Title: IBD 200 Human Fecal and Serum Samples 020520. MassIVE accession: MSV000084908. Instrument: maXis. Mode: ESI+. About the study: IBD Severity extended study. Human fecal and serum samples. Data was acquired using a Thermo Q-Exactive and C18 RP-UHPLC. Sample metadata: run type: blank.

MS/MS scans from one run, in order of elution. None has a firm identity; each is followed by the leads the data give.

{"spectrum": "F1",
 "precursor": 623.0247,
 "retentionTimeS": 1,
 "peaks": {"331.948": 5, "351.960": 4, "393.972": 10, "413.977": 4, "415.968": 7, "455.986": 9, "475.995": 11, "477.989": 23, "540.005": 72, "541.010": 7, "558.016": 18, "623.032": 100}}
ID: Reads as inorganic or metal-containing ion.

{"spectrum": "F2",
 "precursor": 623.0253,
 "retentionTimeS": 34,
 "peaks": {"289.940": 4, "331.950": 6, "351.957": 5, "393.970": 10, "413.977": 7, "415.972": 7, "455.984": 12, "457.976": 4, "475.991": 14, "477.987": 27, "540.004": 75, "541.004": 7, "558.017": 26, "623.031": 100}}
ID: Reads as inorganic or metal-containing ion.

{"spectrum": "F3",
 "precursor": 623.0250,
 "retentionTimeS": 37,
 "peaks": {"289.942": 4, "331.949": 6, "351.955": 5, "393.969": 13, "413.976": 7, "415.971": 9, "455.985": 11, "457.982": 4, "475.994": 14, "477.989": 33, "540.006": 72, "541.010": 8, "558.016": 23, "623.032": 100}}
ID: Reads as inorganic or metal-containing ion.

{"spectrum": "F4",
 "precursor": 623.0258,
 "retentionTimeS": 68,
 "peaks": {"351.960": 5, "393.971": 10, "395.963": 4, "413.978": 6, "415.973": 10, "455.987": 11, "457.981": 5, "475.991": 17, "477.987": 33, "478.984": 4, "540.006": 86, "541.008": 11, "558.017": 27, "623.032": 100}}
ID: Reads as inorganic or metal-containing ion.

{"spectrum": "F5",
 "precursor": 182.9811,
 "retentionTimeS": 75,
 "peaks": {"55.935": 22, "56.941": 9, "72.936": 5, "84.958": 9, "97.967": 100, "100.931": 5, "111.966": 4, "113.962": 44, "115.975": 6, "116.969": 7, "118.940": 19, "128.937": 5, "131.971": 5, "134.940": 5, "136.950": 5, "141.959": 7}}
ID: Reads as inorganic or metal-containing ion.

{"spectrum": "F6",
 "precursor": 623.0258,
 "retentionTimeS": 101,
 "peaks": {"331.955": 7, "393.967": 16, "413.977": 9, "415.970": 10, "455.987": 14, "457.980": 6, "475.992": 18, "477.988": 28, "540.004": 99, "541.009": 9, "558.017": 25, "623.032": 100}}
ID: Reads as inorganic or metal-containing ion.

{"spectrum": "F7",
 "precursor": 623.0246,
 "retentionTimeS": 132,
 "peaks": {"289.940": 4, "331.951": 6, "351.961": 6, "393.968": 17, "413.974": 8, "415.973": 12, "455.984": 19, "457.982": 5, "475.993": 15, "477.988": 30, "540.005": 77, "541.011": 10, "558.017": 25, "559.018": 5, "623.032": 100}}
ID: Reads as inorganic or metal-containing ion.

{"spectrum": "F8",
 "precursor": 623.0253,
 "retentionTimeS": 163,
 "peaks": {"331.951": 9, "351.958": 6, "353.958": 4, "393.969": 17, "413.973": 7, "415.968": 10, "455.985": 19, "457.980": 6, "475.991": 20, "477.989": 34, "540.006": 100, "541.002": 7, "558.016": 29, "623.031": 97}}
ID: Reads as inorganic or metal-containing ion.

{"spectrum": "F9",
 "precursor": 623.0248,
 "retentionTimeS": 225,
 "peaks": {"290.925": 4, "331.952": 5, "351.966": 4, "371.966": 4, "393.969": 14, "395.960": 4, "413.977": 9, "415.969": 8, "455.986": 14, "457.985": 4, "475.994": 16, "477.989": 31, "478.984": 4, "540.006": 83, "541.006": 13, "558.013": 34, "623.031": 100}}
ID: Reads as inorganic or metal-containing ion.

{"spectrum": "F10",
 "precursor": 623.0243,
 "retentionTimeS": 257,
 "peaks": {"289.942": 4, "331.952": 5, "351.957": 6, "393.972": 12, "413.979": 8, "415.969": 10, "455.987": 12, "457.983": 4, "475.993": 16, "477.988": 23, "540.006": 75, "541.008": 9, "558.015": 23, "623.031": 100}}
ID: Reads as inorganic or metal-containing ion.

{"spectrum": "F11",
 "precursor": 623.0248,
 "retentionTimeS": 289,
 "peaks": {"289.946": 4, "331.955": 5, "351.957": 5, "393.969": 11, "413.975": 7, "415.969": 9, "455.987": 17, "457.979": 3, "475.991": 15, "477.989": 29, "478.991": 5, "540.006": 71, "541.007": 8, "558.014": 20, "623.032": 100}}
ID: Reads as inorganic or metal-containing ion.

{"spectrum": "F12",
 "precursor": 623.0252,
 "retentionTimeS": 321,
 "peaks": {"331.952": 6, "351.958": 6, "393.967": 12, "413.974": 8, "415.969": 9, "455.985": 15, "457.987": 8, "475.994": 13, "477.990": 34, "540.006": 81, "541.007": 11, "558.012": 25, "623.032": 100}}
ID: Reads as inorganic or metal-containing ion.

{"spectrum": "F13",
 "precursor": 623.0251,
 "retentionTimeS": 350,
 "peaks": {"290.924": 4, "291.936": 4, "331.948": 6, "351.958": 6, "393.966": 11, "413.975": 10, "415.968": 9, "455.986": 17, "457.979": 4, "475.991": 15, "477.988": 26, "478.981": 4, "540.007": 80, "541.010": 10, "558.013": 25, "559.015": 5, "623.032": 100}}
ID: Reads as inorganic or metal-containing ion.

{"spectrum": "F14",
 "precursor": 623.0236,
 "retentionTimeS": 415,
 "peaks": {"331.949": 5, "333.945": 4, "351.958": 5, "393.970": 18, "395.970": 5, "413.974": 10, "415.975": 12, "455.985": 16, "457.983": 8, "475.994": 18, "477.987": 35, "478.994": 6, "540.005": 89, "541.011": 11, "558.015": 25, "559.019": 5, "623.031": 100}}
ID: Reads as inorganic or metal-containing ion.

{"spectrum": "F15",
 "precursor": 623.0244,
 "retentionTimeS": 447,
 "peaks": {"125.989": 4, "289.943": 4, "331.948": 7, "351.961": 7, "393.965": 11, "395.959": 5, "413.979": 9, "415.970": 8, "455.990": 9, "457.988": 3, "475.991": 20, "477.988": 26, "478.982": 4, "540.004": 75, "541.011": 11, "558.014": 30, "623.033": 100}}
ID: Reads as inorganic or metal-containing ion.

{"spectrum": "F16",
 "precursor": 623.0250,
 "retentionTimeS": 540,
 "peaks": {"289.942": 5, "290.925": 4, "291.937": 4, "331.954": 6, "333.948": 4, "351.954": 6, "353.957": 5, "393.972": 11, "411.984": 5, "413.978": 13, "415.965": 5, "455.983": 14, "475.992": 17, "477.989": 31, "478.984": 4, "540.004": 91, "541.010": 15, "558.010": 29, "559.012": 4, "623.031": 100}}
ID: Reads as inorganic or metal-containing ion.

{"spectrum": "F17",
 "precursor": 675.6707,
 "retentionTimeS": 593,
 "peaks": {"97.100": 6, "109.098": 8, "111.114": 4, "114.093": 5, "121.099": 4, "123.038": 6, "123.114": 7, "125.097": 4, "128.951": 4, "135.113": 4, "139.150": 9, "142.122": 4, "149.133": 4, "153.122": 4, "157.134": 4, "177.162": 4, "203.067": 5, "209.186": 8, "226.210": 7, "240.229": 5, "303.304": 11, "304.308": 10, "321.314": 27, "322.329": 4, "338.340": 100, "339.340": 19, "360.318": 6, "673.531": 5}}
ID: Ion formula probably C44H87N2O2+. A better scan would help confirm this.
Annotated peaks: 97.100 = C7H13+; 114.093 = C6H12NO+; 121.099 = C4H13N2O2+; 135.113 = C5H15N2O2+; 139.150 = C10H19+; 149.133 = C11H17+; 321.314 = C22H41O+; 338.340 = C22H44NO+; 339.340 = C21H43N2O+

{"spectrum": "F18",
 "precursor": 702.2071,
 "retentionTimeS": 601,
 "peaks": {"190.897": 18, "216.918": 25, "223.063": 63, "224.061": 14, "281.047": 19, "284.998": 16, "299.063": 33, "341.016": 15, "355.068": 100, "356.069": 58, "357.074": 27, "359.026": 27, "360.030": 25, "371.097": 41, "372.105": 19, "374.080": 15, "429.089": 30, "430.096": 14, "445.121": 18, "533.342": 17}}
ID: Reads as siloxane background ion.

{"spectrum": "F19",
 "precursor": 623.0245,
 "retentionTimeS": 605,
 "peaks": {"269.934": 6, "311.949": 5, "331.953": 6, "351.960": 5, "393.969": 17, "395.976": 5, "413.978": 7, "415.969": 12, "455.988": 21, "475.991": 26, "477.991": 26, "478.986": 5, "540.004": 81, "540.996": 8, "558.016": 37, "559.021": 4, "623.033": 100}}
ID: Reads as inorganic or metal-containing ion.
